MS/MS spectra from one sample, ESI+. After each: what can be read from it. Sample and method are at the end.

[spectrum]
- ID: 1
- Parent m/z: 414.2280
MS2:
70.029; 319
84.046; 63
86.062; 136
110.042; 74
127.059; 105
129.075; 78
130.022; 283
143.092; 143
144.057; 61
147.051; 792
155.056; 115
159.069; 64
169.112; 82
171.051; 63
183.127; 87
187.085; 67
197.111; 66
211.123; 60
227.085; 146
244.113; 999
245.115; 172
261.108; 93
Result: Reads as magnesium adduct ion (MgC18H36N3O4S+). Retention time: 1.3 min.

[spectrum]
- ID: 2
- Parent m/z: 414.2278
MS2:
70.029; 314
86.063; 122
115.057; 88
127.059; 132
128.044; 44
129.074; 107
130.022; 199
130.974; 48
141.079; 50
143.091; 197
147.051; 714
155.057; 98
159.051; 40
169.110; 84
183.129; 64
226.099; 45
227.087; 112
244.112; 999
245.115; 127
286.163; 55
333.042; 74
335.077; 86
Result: Reads as magnesium adduct ion (MgC18H36N3O4S+). Retention time: 1.3 min.

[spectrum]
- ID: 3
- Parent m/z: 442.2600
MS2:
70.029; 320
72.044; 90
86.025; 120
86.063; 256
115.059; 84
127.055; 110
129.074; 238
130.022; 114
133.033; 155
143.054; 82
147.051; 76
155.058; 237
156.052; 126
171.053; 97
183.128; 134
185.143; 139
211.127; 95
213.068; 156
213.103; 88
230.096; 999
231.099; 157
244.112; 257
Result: Best ion formula, uncertain: C26H36NO5+. Retention time: 1.3 min.

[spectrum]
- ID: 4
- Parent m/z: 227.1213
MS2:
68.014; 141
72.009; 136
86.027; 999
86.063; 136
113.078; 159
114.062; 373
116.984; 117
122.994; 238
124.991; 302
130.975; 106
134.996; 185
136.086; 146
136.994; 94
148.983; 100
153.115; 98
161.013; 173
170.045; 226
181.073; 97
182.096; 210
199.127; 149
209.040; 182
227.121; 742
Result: Precursor loses CO to 199.127. Low-mass fragments fit 68.014 C3H2NO+. Retention time: 1.3 min.

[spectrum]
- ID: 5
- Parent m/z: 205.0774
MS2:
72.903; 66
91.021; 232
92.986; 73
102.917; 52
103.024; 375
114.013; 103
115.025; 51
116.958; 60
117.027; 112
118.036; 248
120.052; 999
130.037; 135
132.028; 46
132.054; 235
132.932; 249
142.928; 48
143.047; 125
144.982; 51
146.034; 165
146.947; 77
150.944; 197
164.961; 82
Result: Precursor loses C3H9NO2 to 114.013. Retention time: 1.4 min.

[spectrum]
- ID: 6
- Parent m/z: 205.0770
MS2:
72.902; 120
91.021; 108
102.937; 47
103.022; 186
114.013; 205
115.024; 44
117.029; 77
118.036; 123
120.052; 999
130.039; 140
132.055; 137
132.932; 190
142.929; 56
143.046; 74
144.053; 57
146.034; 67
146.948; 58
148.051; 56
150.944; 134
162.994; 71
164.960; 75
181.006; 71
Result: Precursor loses C3H9NO2 to 114.013. Retention time: 1.4 min.

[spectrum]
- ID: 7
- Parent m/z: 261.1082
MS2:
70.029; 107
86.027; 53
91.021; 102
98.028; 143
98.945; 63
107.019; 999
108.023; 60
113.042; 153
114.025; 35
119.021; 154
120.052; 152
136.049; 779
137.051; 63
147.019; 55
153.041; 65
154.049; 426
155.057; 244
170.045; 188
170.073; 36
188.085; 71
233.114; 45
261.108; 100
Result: Precursor loses C3H9NO2 to 170.045. Low-mass fragments fit 70.029 C3H4NO+. Retention time: 1.4 min.

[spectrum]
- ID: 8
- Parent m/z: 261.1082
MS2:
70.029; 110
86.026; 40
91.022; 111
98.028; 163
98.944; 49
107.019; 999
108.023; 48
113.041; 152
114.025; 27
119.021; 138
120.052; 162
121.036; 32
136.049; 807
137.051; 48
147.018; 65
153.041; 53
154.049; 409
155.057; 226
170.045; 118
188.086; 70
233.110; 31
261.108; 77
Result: Precursor loses C3H9NO2 to 170.045. Low-mass fragments fit 70.029 C3H4NO+. Retention time: 1.4 min.

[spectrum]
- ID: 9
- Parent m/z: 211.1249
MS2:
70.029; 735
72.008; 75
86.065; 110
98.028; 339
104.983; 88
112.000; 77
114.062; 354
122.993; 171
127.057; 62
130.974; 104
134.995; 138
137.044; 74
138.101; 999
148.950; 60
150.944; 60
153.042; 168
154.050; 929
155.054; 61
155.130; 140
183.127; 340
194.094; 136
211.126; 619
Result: No confident match or formula. Retention time: 1.4 min.

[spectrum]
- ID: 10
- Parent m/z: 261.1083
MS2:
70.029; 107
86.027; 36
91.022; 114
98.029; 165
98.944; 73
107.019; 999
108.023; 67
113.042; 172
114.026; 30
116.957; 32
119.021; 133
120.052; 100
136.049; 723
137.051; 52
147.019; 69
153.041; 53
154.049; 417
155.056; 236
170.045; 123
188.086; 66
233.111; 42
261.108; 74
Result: Precursor loses C3H9NO2 to 170.045. Low-mass fragments fit 70.029 C3H4NO+. Retention time: 1.5 min.

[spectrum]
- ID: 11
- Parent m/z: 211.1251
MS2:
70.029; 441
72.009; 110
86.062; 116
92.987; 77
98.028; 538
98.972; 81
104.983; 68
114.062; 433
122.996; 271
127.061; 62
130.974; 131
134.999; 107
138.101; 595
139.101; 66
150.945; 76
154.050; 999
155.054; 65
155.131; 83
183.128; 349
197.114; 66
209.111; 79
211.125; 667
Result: No confident match or formula. Retention time: 1.5 min.

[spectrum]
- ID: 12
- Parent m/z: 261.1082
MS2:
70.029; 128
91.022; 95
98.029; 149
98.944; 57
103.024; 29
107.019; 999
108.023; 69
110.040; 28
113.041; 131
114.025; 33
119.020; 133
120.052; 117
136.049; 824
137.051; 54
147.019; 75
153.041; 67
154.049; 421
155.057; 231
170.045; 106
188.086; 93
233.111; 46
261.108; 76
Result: Precursor loses C3H9NO2 to 170.045. Low-mass fragments fit 70.029 C3H4NO+. Retention time: 1.5 min.

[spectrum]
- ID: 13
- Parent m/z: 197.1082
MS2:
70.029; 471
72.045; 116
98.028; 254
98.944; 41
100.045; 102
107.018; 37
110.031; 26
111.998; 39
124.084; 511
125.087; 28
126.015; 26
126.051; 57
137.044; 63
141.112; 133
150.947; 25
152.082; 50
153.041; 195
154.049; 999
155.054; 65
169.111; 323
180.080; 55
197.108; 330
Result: No annotation. Retention time: 1.5 min.

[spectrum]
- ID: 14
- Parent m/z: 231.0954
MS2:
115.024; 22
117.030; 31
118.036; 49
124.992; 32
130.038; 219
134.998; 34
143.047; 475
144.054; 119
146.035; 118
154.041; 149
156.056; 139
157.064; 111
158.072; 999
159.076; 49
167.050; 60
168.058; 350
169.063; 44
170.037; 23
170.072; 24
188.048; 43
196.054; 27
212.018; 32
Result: Unassigned. Retention time: 1.6 min.

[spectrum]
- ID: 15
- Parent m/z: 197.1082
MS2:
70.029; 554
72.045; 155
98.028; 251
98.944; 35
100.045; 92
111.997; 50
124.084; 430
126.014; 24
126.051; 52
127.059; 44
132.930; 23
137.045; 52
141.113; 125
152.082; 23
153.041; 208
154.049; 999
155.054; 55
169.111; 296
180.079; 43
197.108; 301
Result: Unknown. Retention time: 1.6 min.

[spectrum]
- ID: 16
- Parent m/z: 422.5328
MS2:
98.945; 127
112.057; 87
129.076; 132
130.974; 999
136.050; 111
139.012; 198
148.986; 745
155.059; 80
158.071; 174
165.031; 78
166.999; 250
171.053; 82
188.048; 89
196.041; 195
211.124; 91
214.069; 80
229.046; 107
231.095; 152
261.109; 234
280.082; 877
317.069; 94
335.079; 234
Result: Reads as inorganic or metal-containing ion. This scan alone may not settle the call. Retention time: 1.6 min.

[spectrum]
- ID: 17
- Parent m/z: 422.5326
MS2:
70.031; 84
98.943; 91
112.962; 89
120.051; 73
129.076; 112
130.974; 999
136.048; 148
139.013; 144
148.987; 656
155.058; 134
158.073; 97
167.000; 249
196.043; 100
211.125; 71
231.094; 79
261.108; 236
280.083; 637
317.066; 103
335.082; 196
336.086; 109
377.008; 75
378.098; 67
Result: Reads as inorganic or metal-containing ion. This scan alone may not settle the call. Retention time: 1.6 min.

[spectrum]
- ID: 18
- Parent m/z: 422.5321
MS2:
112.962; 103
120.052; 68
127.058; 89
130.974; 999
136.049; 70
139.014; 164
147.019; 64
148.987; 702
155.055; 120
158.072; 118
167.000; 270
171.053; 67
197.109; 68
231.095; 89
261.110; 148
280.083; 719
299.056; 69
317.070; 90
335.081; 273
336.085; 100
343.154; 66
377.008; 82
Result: Reads as inorganic or metal-containing ion. This scan alone may not settle the call. Retention time: 1.7 min.

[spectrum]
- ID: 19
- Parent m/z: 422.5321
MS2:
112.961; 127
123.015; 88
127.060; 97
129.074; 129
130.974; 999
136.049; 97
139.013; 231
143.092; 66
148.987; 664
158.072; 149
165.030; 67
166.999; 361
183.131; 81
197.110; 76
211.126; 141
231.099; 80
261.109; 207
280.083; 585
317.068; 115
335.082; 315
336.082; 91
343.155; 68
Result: Reads as inorganic or metal-containing ion. This scan alone may not settle the call. Retention time: 1.7 min.

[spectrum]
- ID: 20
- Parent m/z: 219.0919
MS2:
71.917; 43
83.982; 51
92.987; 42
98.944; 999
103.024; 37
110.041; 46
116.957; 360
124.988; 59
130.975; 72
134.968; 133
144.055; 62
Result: Reads as inorganic or metal-containing ion. Retention time: 1.7 min.

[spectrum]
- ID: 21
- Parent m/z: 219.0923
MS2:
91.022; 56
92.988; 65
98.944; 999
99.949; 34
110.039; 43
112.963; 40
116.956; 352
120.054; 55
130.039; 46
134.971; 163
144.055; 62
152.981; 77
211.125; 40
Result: Reads as inorganic or metal-containing ion. Retention time: 1.8 min.

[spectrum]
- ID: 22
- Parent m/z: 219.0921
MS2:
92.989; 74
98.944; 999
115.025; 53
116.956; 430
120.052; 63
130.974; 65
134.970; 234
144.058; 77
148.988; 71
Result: Reads as inorganic or metal-containing ion. Retention time: 1.8 min.

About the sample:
Organism or sample type: Staphylococcus sp.
Instrument: impact HD
Sample: setting: human skin isolate; material: culture extract of skin isolate; medium: TSB; extract: SPE HLB, 100% MeOH elution
Project: Human Skin Microbiome Isolates
